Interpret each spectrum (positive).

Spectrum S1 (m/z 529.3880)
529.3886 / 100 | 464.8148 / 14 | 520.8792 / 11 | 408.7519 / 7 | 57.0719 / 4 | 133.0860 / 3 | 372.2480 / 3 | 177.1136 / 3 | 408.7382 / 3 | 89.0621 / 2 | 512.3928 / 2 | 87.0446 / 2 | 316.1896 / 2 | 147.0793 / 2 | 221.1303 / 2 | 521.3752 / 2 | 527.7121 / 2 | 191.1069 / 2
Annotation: Low-mass fragments fit 87.0446 C4H7O2+. Elutes at 176 s.

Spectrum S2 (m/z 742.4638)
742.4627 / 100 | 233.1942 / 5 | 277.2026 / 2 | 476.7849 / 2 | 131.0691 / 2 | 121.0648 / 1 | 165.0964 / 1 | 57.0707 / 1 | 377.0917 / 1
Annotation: Ion formula probably C39H69NO10P+. This scan alone may not settle the call. Elutes at 177 s.

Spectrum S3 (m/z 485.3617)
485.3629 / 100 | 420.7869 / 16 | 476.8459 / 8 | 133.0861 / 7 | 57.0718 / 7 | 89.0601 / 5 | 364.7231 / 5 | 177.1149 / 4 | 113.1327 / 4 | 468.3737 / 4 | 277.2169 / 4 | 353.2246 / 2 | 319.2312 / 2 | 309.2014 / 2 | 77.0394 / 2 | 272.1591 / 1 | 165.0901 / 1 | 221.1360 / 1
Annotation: Low-mass fragments fit 113.1327 C8H17+, 89.0601 C4H9O2+, 77.0394 C6H5+. Possible markers: 89.0601 (polyethylene glycol unit). Elutes at 181 s.

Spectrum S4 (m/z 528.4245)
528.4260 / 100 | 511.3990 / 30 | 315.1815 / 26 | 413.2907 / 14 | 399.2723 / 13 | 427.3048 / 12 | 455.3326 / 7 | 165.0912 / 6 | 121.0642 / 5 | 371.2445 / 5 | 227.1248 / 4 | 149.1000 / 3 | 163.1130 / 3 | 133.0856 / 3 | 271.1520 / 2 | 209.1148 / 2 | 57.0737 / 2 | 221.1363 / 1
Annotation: Ion C30H58NO6+, likely [M+NH4]+ of C30H54O6; structure open. This scan alone may not settle the call. (p = 0.84). Elutes at 181 s.

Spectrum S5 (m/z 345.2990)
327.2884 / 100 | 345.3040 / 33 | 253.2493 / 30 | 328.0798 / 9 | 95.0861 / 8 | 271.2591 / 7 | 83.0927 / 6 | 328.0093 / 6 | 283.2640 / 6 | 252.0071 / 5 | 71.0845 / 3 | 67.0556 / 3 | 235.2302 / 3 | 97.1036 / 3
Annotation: A weak lead: MG 17:0, C20H40O4, [M+H]+. This scan alone may not settle the call. (p = 0.50). Elutes at 186 s.

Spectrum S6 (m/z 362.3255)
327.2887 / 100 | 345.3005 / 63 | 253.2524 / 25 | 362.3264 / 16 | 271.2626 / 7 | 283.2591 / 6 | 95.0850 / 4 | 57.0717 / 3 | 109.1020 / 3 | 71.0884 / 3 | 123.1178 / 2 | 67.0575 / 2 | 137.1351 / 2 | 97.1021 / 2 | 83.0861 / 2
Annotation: Assigned ions: 345.3005 C20H41O4+, 327.2887 C20H39O3+, 271.2626 C17H35O2+, 253.2524 C17H33O+. Probably MG 17:0, C20H40O4, as [M+NH4]+. (p = 0.83). Elutes at 187 s.

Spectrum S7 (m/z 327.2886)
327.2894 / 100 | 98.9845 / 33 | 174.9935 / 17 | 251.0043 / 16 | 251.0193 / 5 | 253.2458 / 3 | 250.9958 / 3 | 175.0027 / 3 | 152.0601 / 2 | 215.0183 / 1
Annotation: Ion formula probably C20H39O3+. Another ion of the same compound would help confirm this. Elutes at 189 s.

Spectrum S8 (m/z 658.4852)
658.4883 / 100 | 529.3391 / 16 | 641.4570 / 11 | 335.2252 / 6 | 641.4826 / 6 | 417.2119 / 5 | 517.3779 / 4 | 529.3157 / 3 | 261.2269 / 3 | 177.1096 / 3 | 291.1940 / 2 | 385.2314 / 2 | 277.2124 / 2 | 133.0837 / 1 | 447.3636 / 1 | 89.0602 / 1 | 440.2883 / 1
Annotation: Ion formula probably C36H68NO9+. This scan alone may not settle the call. (p = 0.75). Elutes at 189 s.

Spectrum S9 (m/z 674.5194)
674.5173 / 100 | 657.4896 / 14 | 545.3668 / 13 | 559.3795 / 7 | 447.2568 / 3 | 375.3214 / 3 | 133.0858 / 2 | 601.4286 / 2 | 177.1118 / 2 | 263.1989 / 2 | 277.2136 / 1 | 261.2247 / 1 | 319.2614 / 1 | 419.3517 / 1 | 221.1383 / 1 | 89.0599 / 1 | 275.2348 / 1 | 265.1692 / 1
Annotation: Assigned ions: 657.4896 C37H69O9+, 545.3668 C29H53O9+, 447.2568 C22H39O9+. Ion C37H72NO9+, likely [M+NH4]+ of C37H68O9; structure open. (p = 0.81). Elutes at 189 s.

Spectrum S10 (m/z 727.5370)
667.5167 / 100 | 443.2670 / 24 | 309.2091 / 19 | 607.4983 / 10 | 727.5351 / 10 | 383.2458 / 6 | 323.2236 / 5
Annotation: Tentative formulas, best first: C40H76N2O7P+, score 0.28. Mass differences fit C2H4O2 to 667.5167. Elutes at 190 s.

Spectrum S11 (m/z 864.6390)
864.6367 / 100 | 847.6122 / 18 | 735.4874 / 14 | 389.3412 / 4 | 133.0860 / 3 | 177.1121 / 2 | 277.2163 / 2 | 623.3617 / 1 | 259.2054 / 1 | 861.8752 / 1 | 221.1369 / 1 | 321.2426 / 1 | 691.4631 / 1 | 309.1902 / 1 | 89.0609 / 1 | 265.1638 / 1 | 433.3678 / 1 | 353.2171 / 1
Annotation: Peaks explained: 847.6122 C46H87O13+, 735.4874 C38H71O13+. Ion C46H90NO13+, likely [M+NH4]+ of C46H86O13; structure open. (p = 0.81). Elutes at 190 s.
Candidates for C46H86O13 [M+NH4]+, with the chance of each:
CC(C)(C)CC(C)(C)c1ccc(OCCOCCOCCOCCOCCOCCOCCOCCOCCOCCOCCOCCO)c(C(C)(C)CC(C)(C)C)c1 (in silico), p=0.19
other, p=0.81

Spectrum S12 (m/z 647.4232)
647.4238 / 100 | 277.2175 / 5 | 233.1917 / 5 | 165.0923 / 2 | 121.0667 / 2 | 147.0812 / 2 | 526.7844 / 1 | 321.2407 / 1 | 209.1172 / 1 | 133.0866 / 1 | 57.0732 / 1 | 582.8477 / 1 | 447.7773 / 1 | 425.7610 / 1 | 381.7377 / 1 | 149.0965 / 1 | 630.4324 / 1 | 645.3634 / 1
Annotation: Low-mass fragments fit 149.0965 C10H13O+, 133.0866 C6H13O3+. Possible markers: 133.0866 (polyethylene glycol unit). Elutes at 195 s.

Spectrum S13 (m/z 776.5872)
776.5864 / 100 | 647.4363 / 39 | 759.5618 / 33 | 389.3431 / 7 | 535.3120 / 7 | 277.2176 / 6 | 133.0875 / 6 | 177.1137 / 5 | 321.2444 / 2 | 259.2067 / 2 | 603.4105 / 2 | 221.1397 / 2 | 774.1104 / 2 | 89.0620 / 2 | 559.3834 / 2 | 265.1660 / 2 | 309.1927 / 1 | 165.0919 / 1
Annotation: Fragments: 759.5618 C42H79O11+, 647.4363 C34H63O11+, 535.3120 C26H47O11+, 389.3431 C26H45O2+. Ion formula probably C42H82NO11+. (p = 0.67). Elutes at 196 s.
Candidates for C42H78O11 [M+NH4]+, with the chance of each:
CC(C)(C)CC(C)(C)c1ccc(OCCOCCOCCOCCOCCOCCOCCOCCOCCOCCO)c(C(C)(C)CC(C)(C)C)c1 (in silico), p=0.17
other, p=0.83

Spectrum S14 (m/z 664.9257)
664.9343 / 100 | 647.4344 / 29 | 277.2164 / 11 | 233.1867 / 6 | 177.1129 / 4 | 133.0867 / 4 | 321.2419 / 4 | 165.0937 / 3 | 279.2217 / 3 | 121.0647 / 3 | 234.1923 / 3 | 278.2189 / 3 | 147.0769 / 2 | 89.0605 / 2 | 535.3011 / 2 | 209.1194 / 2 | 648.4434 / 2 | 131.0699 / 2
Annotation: Low-mass fragments fit 133.0867 C6H13O3+, 89.0605 C4H9O2+. Elutes at 198 s.

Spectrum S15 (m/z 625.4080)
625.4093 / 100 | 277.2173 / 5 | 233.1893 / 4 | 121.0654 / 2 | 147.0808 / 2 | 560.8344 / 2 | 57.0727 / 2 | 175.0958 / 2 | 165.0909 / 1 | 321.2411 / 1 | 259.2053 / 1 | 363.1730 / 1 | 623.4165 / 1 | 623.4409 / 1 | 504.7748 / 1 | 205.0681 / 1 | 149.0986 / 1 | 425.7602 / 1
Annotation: Low-mass fragments fit 121.0654 C8H9O+. Elutes at 199 s.

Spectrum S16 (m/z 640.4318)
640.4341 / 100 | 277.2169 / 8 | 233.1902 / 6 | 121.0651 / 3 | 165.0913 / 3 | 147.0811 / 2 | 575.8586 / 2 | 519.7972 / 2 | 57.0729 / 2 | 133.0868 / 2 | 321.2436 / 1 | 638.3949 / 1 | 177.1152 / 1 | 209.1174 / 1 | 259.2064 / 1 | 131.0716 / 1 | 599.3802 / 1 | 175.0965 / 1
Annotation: Low-mass fragments fit 133.0868 C6H13O3+, 121.0651 C8H9O+. Possible markers: 133.0868 (polyethylene glycol unit). Elutes at 200 s.

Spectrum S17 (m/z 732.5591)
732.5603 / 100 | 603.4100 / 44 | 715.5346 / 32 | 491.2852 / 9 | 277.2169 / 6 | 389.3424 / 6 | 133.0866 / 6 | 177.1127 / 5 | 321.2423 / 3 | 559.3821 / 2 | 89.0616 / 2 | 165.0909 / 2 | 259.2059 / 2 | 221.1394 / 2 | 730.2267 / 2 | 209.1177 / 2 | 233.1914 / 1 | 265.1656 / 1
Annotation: Assigned ions: 715.5346 C40H75O10+, 603.4100 C32H59O10+, 491.2852 C24H43O10+, 277.2169 C18H29O2+. Tentatively CC(C)(C)CC(C)(C)c1ccc(OCCOCCOCCOCCOCCOCCOCCOCCOCCO)c(C(C)(C)CC(C)(C)C)c1 (C40H74O10, [M+NH4]+). Class: Benzene and substituted derivatives. (p = 0.68). Elutes at 200 s.
Candidates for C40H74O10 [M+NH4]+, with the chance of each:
CC(C)(C)CC(C)(C)c1ccc(OCCOCCOCCOCCOCCOCCOCCOCCOCCO)c(C(C)(C)CC(C)(C)C)c1, p=0.68
other, p=0.32

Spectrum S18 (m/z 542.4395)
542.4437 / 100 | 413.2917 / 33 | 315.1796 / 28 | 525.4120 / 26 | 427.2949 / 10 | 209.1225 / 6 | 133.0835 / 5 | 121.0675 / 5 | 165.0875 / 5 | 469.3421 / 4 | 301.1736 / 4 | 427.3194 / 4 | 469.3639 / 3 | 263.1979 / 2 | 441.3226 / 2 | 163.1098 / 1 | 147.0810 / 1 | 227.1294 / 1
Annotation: Assigned ions: 525.4120 C31H57O6+, 441.3226 C25H45O6+, 413.2917 C23H41O6+, 315.1796 C16H27O6+, 147.0810 C10H11O+. Ion formula probably C31H60NO6+. (p = 0.63). Elutes at 204 s.

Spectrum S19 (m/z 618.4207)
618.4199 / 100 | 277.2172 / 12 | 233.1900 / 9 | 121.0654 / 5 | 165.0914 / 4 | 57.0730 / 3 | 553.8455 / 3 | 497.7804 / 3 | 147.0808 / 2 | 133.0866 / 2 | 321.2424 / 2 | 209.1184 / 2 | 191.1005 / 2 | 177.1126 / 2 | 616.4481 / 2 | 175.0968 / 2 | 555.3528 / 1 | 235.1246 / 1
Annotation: Fragment formulas: 277.2172 C18H29O2+, 233.1900 C16H25O+, 165.0914 C10H13O2+, 121.0654 C8H9O+. Ion C32H60NO10+, likely [M+NH4]+ of C32H56O10; structure open. (p = 0.88). Elutes at 205 s.
Candidates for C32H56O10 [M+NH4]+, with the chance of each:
CCCCCCCCc1ccc(OCCOCCOCCOCCOCCOCCOCCOCCC(=O)OC)cc1, p=0.30
COC(=O)CCOCCOCCOCCOCCOCCOCCOCCOc1ccc(C(C)(C)CC(C)(C)C)cc1 (in silico), p=0.06
CCCCCCCCc1ccc(OCCOCCOCCOCCOCCOCCOCCOCCOC(C)=O)cc1, p=0.06
other, p=0.58

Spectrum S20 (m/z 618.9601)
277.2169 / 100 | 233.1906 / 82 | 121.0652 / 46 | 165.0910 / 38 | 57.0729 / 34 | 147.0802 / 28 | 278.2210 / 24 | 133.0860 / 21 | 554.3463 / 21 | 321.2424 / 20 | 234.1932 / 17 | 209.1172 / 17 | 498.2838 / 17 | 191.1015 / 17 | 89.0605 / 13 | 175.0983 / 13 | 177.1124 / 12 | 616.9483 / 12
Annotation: Low-mass fragments fit 121.0652 C8H9O+, 89.0605 C4H9O2+. Elutes at 205 s.

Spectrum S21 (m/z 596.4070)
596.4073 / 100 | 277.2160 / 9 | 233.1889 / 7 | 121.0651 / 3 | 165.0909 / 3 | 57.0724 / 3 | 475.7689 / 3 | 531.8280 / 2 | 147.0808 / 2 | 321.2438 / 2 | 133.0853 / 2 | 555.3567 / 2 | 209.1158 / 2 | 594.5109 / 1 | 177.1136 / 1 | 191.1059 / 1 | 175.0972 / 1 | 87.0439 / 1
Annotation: Low-mass fragments fit 121.0651 C8H9O+, 87.0439 C4H7O2+. Elutes at 207 s.

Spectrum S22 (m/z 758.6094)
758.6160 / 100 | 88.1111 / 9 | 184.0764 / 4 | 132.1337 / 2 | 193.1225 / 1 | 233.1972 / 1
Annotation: Tentative formulas, best first: C43H84NO9+, score 0.23. Low-mass fragments fit 88.1111 C5H14N+. Elutes at 208 s.

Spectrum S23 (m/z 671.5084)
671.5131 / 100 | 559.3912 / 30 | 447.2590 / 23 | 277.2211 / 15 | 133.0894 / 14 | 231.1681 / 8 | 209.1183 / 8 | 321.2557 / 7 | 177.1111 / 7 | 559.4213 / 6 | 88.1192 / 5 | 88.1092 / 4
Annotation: Ion formula probably C38H71O9+. Another ion of the same compound would help confirm this. Elutes at 210 s.

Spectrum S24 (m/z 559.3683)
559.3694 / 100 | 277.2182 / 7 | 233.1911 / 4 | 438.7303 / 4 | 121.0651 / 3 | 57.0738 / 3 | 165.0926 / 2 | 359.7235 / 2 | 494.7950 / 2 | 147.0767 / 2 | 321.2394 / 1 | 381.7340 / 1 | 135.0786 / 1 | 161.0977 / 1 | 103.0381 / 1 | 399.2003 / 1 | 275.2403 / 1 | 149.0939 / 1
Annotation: Low-mass fragments fit 121.0651 C8H9O+, 103.0381 C4H7O3+. Elutes at 212 s.

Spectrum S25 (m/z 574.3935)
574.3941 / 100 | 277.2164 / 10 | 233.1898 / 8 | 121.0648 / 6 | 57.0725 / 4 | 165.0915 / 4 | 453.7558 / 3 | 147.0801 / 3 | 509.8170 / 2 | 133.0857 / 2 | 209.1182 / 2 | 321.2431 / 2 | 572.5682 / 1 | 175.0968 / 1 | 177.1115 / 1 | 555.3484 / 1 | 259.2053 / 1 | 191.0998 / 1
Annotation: Peaks explained: 277.2164 C18H29O2+, 233.1898 C16H25O+. Ion formula probably C30H56NO9+. (p = 0.65). Elutes at 212 s.
Candidates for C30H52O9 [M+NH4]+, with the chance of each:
CCCCCCCCc1ccc(OCCOCCOCCOCCOCCOCCOCCC(=O)OC)cc1, p=0.11
CCCCCCCCc1ccc(OCCOCCOCCOCCOCCOCCOCCOCC=O)cc1, p=0.07
CCCCCCCCCc1ccc(OCCOCCOCCOCCOCCOCCOCCC(=O)O)cc1, p=0.05
COC(=O)CCOCCOCCOCCOCCOCCOCCOc1ccc(C(C)(C)CC(C)(C)C)cc1 (in silico), p=0.05
other, p=0.72

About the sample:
Organism: Rattus norvegicus
Run details: strain: low capacity runner (LCR); material: isolated skeletal muscle mitochondria (gastrocnemius); treatment: 10 minutes exercise; method: positive mode
Data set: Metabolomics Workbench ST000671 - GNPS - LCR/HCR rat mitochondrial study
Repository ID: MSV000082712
